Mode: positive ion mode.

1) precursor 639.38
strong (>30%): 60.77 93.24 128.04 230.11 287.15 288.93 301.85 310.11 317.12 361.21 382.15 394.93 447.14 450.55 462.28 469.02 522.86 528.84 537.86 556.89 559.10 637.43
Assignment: Ion formula probably C35H51N4O7+. Another ion of the same compound would help confirm this. Retention time: 6.2 min.

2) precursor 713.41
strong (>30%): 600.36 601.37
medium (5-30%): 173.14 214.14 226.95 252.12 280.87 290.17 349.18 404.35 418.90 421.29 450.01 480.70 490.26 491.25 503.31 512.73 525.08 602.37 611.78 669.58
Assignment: Ion formula probably C38H57N4O9+. Another ion of the same compound would help confirm this. Confidence 0.63. Retention time: 6.8 min.

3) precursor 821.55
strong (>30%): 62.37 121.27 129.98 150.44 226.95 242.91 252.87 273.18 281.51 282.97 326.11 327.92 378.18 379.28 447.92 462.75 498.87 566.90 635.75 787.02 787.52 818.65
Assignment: Ion formula probably C48H78NaO9+. Another ion of the same compound would help confirm this. Retention time: 10.1 min.

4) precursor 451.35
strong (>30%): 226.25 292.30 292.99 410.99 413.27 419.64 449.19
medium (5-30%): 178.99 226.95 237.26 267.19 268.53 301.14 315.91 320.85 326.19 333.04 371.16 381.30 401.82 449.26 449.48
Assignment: Ion formula probably C29H48NaO2+. Another ion of the same compound would help confirm this. Retention time: 10.2 min.

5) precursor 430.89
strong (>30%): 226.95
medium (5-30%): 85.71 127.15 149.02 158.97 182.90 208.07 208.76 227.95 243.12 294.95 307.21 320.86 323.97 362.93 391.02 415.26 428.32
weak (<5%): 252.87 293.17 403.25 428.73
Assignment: Likely inorganic or metal-containing ion. This scan alone may not settle the call. Confidence 0.56. Retention time: 11.0 min.

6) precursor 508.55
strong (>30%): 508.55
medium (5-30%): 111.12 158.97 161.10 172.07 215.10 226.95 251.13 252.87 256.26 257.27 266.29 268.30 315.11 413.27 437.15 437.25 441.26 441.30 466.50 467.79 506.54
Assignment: Ion formula probably C34H70NO+. This scan alone may not settle the call. Retention time: 12.4 min.

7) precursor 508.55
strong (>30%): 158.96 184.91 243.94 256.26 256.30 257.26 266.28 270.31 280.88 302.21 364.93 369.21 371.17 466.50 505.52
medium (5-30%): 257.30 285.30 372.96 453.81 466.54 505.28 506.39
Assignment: Ion formula probably C34H70NO+. This scan alone may not settle the call. Retention time: 12.5 min.

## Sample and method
Source: Cyanobacteria
Mass spectrometer: maXis
Preparation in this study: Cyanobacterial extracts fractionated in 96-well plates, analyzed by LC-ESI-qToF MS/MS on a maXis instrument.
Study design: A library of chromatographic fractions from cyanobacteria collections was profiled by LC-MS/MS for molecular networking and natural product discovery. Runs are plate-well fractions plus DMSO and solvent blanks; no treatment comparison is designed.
Run details: method: LC-ESI-qToF MS/MS, maXis
Data set: Cyanobacteria
